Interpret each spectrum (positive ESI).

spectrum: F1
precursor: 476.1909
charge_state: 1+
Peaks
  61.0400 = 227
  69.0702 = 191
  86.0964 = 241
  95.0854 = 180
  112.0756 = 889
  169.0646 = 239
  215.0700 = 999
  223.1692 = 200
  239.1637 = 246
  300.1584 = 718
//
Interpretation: Tentative composition C24H30NO9+. Observed at 4.0 min.
Peak assignments: 300.1584: C18H22NO3+; 239.1637: C14H23O3+; 223.1692: C14H23O2+; 215.0700: C13H11O3+; 169.0646: C12H9O+; 112.0756: C6H10NO+; 95.0854: C7H11+; 86.0964: C5H12N+; 69.0702: C5H9+

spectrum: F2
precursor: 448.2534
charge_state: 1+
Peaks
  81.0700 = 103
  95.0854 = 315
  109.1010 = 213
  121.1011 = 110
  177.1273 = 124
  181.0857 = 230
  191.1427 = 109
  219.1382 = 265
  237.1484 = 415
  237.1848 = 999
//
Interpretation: Ion C21H38NO9+, likely [M+NH4]+ of C21H34O9; structure open. Observed at 4.0 min.
Peak assignments: 237.1848: C15H25O2+; 237.1484: C14H21O3+; 219.1382: C14H19O2+; 191.1427: C13H19O+; 181.0857: C10H13O3+; 177.1273: C12H17O+; 121.1011: C9H13+; 109.1010: C8H13+; 95.0854: C7H11+; 81.0700: C6H9+

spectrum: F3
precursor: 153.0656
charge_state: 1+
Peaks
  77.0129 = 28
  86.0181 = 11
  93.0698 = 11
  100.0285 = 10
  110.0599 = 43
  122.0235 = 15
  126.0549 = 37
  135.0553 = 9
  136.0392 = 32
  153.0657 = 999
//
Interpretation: Likely N1-Methyl-2-pyridone-5-carboxamide, Cn1cc(C(N)=O)ccc1=O (C7H8N2O2, [M+H]+). Observed at 4.0 min.
Structure candidates for C7H8N2O2 [M+H]+, most likely first: 0.85 N1-Methyl-2-pyridone-5-carboxamide, Cn1cc(C(N)=O)ccc1=O; 0.15 something else
Peak assignments: 153.0657: precursor; 136.0392: C7H6NO2+ loss of NH3; 135.0553: C7H7N2O+ loss of H2O; 126.0549: C6H8NO2+ loss of HCN; 122.0235: C6H4NO2+ loss of CH5N; 110.0599: C6H8NO+ loss of HNCO; 77.0129: C4HN2+ loss of C3H8O2

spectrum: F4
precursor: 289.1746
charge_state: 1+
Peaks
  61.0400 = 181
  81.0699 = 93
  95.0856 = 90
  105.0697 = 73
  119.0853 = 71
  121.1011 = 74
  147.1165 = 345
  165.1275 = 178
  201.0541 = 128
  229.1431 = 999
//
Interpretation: Tentative composition C13H25N2O5+. The call may need more than this one scan. Observed at 4.0 min.
Peak assignments: 229.1431: C12H21O4+ loss of CH4N2O; 165.1275: C11H17O+; 147.1165: C11H15+; 121.1011: C9H13+; 119.0853: C9H11+; 105.0697: C8H9+; 95.0856: C7H11+; 81.0699: C6H9+

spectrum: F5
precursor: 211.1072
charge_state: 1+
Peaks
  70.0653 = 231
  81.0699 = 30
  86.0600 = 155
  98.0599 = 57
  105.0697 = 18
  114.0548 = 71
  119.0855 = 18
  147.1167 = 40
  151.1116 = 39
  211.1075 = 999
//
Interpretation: Tentatively Cyclic-Pro-hyp, O=C1C2CC(O)CN2C(=O)C2CCCN12 or a related isomer (C10H14N2O3, [M+H]+). Class: Carboxylic acids and derivatives. Observed at 4.0 min.
Structure candidates for C10H14N2O3 [M+H]+, most likely first: 0.57 Cyclic-Pro-hyp, O=C1C2CC(O)CN2C(=O)C2CCCN12; 0.43 something else
Peak assignments: 211.1075: precursor; 119.0855: C9H11+ loss of CH4N2O3; 114.0548: C5H8NO2+ loss of C5H7NO; 105.0697: C8H9+; 98.0599: C5H8NO+; 86.0600: C4H8NO+; 81.0699: C6H9+; 70.0653: C4H8N+

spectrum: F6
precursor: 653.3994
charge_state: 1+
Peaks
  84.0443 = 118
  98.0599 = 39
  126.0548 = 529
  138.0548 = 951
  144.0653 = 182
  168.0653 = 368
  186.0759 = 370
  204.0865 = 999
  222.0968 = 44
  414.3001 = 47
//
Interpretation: Tentatively CC(=O)NC1C(OC2CCC3(C)C(C2)CC(O)C2C3CCC3(C)C(C(C)CCC(=O)NCC(=O)O)CCC23)OC(CO)C(O)C1O or a related isomer (C34H56N2O10, [M+H]+). Class: Steroids and steroid derivatives. Observed at 4.0 min.
Structure candidates for C34H56N2O10 [M+H]+, most likely first: 0.30 CC(=O)NC1C(OC2CC3CC(O)CCC3(C)C3CCC4(C)C(C(C)CCC(=O)NCC(=O)O)CCC4C23)OC(CO)C(O)C1O; 0.20 CC(=O)NC1C(OC2CCC3(C)C(C2)CC(O)C2C3CCC3(C)C(C(C)CCC(=O)NCC(=O)O)CCC23)OC(CO)C(O)C1O; 0.50 something else
Peak assignments: 414.3001: C26H40NO3+; 222.0968: C8H16NO6+; 204.0865: C8H14NO5+; 186.0759: C8H12NO4+; 168.0653: C8H10NO3+; 144.0653: C6H10NO3+; 138.0548: C7H8NO2+; 126.0548: C6H8NO2+; 84.0443: C4H6NO+

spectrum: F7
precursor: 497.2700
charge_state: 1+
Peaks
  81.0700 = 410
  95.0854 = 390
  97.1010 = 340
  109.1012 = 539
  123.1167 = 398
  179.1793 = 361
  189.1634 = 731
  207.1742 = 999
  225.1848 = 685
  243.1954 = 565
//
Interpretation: Fragments with one fitting formula: 123.1167 C9H15+, 109.1012 C8H13+, 97.1010 C7H13+, 95.0854 C7H11+, 81.0700 C6H9+. Formula candidates: C21H41N2O11+ (100% of fragment height). Observed at 4.1 min.

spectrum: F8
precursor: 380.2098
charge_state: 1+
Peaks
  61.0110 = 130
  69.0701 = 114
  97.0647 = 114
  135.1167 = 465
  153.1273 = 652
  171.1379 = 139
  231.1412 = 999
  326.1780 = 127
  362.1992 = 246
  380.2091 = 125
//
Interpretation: Tentative composition C17H34NO6S+. Observed at 4.1 min.
Peak assignments: 380.2091: precursor; 362.1992: C17H32NO5S+ loss of H2O; 326.1780: C17H28NO3S+ loss of 3 H2O; 231.1412: C12H23O2S+; 171.1379: C10H19O2+; 153.1273: C10H17O+; 135.1167: C10H15+; 97.0647: C6H9O+; 69.0701: C5H9+; 61.0110: C2H5S+

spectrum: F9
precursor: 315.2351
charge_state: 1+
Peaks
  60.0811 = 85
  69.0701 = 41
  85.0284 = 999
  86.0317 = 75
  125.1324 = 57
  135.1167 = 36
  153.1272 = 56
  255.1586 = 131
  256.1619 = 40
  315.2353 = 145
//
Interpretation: Tentative composition C17H32NO4+. The selected precursor is its M+1 isotope peak. Observed at 4.1 min.

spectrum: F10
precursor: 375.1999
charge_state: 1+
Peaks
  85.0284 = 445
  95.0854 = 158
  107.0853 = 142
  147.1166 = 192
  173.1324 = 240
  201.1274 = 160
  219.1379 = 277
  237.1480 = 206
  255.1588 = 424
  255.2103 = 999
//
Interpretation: Ion C18H31O8+, likely [M+H]+ of C18H30O8; structure open. Observed at 4.1 min.
Peak assignments: 255.1588: C14H23O4+; 237.1480: C14H21O3+; 201.1274: C14H17O+; 173.1324: C13H17+; 147.1166: C11H15+; 107.0853: C8H11+; 95.0854: C7H11+; 85.0284: C4H5O2+

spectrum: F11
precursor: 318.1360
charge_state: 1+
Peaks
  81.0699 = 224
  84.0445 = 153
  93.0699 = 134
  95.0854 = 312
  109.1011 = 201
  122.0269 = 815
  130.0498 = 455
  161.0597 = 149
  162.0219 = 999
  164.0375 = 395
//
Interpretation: Tentative composition C14H24NO5S+. Observed at 4.1 min.
Peak assignments: 164.0375: C5H10NO3S+; 162.0219: C5H8NO3S+; 161.0597: C10H9O2+; 130.0498: C5H8NO3+; 122.0269: C3H8NO2S+; 109.1011: C8H13+; 95.0854: C7H11+; 93.0699: C7H9+; 84.0445: C4H6NO+; 81.0699: C6H9+

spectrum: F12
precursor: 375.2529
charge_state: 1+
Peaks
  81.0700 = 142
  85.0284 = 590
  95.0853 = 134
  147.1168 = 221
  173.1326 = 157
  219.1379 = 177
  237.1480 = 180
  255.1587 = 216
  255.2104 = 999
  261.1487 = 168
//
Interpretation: Tentative composition C23H35O4+. Observed at 4.1 min.
Peak assignments: 261.1487: C16H21O3+; 255.2104: C19H27+; 255.1587: C14H23O4+; 237.1480: C14H21O3+; 219.1379: C14H19O2+; 173.1326: C13H17+; 147.1168: C11H15+; 95.0853: C7H11+; 85.0284: C4H5O2+; 81.0700: C6H9+

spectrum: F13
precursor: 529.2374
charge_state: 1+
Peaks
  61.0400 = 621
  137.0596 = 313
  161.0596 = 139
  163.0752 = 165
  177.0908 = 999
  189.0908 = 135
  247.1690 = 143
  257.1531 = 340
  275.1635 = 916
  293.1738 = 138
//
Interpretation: Formula candidates: C24H37N2O11+ (100% of fragment height). Observed at 4.1 min.

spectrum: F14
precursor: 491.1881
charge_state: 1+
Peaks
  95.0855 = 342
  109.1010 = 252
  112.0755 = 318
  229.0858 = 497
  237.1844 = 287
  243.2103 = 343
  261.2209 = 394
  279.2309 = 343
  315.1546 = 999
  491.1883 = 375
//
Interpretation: Ion C23H32NaO10+, likely [M+Na]+ of C23H32O10; structure open. Another ion of the same compound would help confirm this. Observed at 4.1 min.
Peak assignments: 491.1883: precursor; 261.2209: C18H29O+; 243.2103: C18H27+; 237.1844: C15H25O2+; 229.0858: C14H13O3+; 109.1010: C8H13+; 95.0855: C7H11+

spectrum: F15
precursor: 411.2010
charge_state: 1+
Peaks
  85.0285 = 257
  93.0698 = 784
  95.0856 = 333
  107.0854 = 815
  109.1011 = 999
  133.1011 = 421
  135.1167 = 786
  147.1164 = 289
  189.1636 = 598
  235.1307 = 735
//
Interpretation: Tentative composition C21H31O8+. Observed at 4.1 min.
Peak assignments: 189.1636: C14H21+; 147.1164: C11H15+; 135.1167: C10H15+; 133.1011: C10H13+; 109.1011: C8H13+; 107.0854: C8H11+; 95.0856: C7H11+; 93.0698: C7H9+; 85.0285: C4H5O2+

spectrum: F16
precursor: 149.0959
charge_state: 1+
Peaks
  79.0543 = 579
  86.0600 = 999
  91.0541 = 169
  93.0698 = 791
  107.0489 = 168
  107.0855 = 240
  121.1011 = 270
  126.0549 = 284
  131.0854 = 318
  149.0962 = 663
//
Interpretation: The ion is C10H13O+. May be an in-source fragment. Observed at 4.1 min.
Peak assignments: 149.0962: precursor; 131.0854: C10H11+ loss of H2O; 121.1011: C9H13+ loss of CO; 107.0855: C8H11+ loss of C2H2O; 107.0489: C7H7O+ loss of C3H6; 93.0698: C7H9+ loss of C3H4O; 91.0541: C7H7+ loss of C3H6O; 79.0543: C6H7+ loss of C4H6O

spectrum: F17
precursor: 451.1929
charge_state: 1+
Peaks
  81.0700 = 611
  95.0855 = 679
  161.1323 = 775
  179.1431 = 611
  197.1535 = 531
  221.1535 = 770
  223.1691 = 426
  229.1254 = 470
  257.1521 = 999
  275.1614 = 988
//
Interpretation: Ion C21H32NaO9+, likely [M+Na]+ of C21H32O9; structure open. Observed at 4.1 min.
Peak assignments: 275.1614: C15H24NaO3+; 223.1691: C14H23O2+; 221.1535: C14H21O2+; 197.1535: C12H21O2+; 179.1431: C12H19O+; 161.1323: C12H17+; 95.0855: C7H11+; 81.0700: C6H9+

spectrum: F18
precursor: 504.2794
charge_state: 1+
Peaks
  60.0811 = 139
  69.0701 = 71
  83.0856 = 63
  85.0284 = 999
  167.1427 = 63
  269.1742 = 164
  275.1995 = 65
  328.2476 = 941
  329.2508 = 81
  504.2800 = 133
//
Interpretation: Tentative composition C24H42NO10+. This scan alone may not settle the call. Observed at 4.2 min.
Peak assignments: 504.2800: precursor; 328.2476: C18H34NO4+; 275.1995: C18H27O2+; 269.1742: C15H25O4+; 167.1427: C11H19O+; 85.0284: C4H5O2+; 83.0856: C6H11+; 69.0701: C5H9+; 60.0811: C3H10N+

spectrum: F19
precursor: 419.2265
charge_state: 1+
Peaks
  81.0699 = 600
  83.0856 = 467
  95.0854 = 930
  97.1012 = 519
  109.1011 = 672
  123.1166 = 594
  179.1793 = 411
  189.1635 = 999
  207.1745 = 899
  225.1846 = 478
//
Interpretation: Ion C20H35O9+, likely [M+H]+ of C20H34O9; structure open. Observed at 4.2 min.
Peak assignments: 225.1846: C14H25O2+; 207.1745: C14H23O+; 189.1635: C14H21+; 179.1793: C13H23+; 123.1166: C9H15+; 109.1011: C8H13+; 97.1012: C7H13+; 95.0854: C7H11+; 83.0856: C6H11+; 81.0699: C6H9+

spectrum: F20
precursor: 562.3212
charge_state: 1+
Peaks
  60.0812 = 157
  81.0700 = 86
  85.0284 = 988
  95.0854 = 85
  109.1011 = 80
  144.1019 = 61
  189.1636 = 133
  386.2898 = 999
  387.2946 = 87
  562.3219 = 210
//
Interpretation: Ion C27H48NO11+, likely [M+H]+ of C27H47NO11; structure open. Observed at 4.2 min.
Peak assignments: 562.3219: precursor; 386.2898: C21H40NO5+; 189.1636: C14H21+; 144.1019: C7H14NO2+; 109.1011: C8H13+; 95.0854: C7H11+; 85.0284: C4H5O2+; 81.0700: C6H9+; 60.0812: C3H10N+

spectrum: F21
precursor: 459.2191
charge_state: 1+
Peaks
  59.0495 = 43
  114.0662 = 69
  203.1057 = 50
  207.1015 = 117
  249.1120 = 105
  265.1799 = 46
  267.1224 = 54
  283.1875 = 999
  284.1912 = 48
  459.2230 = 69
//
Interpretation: Ion C20H36NaO10+, likely [M+Na]+ of C20H36O10; structure open. Another ion of the same compound would help confirm this. Observed at 4.2 min.
Peak assignments: 459.2230: precursor; 283.1875: C14H28NaO4+; 265.1799: C16H25O3+; 249.1120: C14H17O4+; 207.1015: C12H15O3+; 203.1057: C13H15O2+; 59.0495: C3H7O+

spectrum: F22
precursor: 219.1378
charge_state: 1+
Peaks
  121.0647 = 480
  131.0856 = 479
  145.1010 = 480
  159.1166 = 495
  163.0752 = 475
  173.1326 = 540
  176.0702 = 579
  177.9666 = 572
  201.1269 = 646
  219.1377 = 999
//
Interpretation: Precursor loses H2O to 201.1269, CH2O2 to 173.1326, C4H8 to 163.0752, C2H4O2 to 159.1166. Fragments with one fitting formula: 173.1326 C13H17+, 159.1166 C12H15+, 145.1010 C11H13+, 131.0856 C10H11+, 121.0647 C8H9O+. Observed at 4.2 min.

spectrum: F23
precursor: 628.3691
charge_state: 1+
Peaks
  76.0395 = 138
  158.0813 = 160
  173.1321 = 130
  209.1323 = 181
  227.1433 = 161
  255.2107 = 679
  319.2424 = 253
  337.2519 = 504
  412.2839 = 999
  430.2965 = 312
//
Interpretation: Ion C32H54NO11+, likely [M+H]+ of C32H53NO11; structure open. Observed at 4.2 min.
Structure candidates for C32H53NO11 [M+H]+, most likely first: 0.08 CC(CCC(=O)NCC(=O)O)C1CCC2C3C(O)CC4CC(OC5OC(CO)C(O)C(O)C5O)CCC4(C)C3CC(O)C12C (in silico); 0.03 CC(CCC(=O)NCC(=O)O)C1CCC2C3C(O)CC4CC(O)CCC4(C)C3CC(OC3OC(CO)C(O)C(O)C3O)C12C (in silico); 0.89 something else
Peak assignments: 430.2965: C26H40NO4+; 337.2519: C24H33O+; 319.2424: C24H31+; 255.2107: C19H27+; 227.1433: C16H19O+; 209.1323: C16H17+; 173.1321: C13H17+; 158.0813: C7H12NO3+; 76.0395: C2H6NO2+

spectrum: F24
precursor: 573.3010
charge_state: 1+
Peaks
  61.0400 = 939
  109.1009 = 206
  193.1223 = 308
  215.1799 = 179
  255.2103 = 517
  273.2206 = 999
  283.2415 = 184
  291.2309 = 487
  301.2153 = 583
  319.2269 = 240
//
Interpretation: Fragments with one fitting formula: 109.1009 C8H13+. Formula candidates: C27H45N2O11+ (100% of fragment height). Observed at 4.2 min.

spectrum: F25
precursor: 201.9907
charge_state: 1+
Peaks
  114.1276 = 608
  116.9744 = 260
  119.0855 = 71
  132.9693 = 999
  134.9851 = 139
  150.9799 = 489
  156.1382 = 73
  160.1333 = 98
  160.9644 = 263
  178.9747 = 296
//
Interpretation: Likely inorganic or metal-containing ion. Observed at 4.2 min.

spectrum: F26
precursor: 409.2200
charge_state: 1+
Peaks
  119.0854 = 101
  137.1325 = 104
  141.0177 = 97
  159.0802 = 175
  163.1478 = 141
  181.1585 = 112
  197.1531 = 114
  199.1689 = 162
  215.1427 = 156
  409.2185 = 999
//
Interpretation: Tentative composition C20H34NaO7+. Another ion of the same compound would help confirm this. Observed at 4.2 min.
Peak assignments: 409.2185: precursor; 215.1427: C15H19O+; 199.1689: C12H23O2+; 197.1531: C12H21O2+; 181.1585: C12H21O+; 163.1478: C12H19+; 159.0802: C11H11O+; 141.0177: C6H5O4+; 137.1325: C10H17+; 119.0854: C9H11+

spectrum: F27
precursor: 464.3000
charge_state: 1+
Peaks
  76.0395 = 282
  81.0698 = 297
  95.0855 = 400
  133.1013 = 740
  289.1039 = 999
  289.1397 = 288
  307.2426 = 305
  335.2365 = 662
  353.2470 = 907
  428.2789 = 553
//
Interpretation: Ion C26H42NO6+, likely [M+H]+ of C26H41NO6; structure open. Class: Steroids and steroid derivatives. Observed at 4.2 min.
Structure candidates for C26H41NO6 [M+H]+, most likely first: 0.10 CC(CCC(=O)NCC(=O)O)C1CCC2C3C(O)CC4CC(O)CCC4(C)C3CC(=O)C12C (in silico); 0.90 something else
Peak assignments: 428.2789: C26H38NO4+ loss of 2 H2O; 353.2470: C24H33O2+; 335.2365: C24H31O+; 307.2426: C23H31+; 133.1013: C10H13+; 95.0855: C7H11+; 81.0698: C6H9+; 76.0395: C2H6NO2+

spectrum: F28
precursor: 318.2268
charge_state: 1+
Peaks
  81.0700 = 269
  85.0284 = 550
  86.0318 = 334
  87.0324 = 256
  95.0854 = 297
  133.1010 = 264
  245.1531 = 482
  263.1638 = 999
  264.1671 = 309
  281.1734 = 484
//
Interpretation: The ion is C16H32NO5+. This scan alone may not settle the call. Observed at 4.2 min.
Peak assignments: 133.1010: C10H13+; 95.0854: C7H11+; 85.0284: C4H5O2+; 81.0700: C6H9+

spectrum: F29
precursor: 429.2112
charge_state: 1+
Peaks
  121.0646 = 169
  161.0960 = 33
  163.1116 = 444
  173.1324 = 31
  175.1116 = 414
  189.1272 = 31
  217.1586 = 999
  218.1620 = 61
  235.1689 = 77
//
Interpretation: Ion C21H33O9+, likely [M+H]+ of C21H32O9; structure open. Observed at 4.2 min.
Peak assignments: 235.1689: C15H23O2+; 217.1586: C15H21O+; 175.1116: C12H15O+; 163.1116: C11H15O+; 121.0646: C8H9O+

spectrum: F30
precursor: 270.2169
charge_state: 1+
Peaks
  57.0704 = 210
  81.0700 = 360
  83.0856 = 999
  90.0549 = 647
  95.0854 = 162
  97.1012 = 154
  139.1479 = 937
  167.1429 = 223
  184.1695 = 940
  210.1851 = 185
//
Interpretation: Fragments with one fitting formula: 139.1479 C10H19+, 97.1012 C7H13+, 95.0854 C7H11+, 90.0549 C3H8NO2+, 83.0856 C6H11+, 81.0700 C6H9+, 57.0704 C4H9+. Formula candidates: C14H28N3O2+ (87% of fragment height). Observed at 4.2 min.

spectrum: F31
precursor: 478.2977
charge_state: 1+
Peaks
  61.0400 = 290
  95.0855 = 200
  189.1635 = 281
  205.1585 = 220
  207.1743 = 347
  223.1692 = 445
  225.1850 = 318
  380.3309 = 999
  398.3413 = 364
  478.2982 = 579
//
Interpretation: The ion is C21H45NNaO9+. Another ion of the same compound would help confirm this. Observed at 4.2 min.
Peak assignments: 478.2982: precursor; 225.1850: C14H25O2+; 223.1692: C14H23O2+; 207.1743: C14H23O+; 205.1585: C14H21O+; 189.1635: C14H21+; 95.0855: C7H11+

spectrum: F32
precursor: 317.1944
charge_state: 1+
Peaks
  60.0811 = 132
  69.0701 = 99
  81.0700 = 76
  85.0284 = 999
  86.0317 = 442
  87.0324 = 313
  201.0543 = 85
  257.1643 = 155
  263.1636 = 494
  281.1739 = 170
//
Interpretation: Precursor loses 2 H2O to 281.1739, 3 H2O to 263.1636. Fragments with one fitting formula: 85.0284 C4H5O2+, 81.0700 C6H9+, 69.0701 C5H9+, 60.0811 C3H10N+. Possible markers: 85.0284 (the acylcarnitine marker). Observed at 4.2 min.

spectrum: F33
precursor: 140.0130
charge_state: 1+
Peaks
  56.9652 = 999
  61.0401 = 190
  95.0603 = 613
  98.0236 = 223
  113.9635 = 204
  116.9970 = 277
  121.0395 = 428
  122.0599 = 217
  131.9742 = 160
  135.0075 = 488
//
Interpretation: Unknown. Observed at 4.2 min.

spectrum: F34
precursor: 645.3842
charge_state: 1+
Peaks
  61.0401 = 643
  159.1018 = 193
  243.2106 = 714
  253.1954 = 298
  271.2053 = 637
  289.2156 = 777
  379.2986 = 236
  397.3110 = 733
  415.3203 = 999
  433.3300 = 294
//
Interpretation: Tentative composition C33H57O12+. Observed at 4.3 min.
Peak assignments: 433.3300: C27H45O4+; 415.3203: C27H43O3+; 289.2156: C19H29O2+; 271.2053: C19H27O+; 253.1954: C19H25+; 243.2106: C18H27+; 159.1018: C8H15O3+

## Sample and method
Organism or sample type: Homo sapiens
Instrument: Q Exactive
Preparation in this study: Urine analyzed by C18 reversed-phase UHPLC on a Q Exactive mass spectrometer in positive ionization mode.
Material: urine
Method: C18 RP-UHPLC positive mode, Q Exactive
Clinical group: type 1 diabetes
Data set: SEED Grants - - Urine
Tags: GNPS, Urine, SEED Grants, Metabolomics
MassIVE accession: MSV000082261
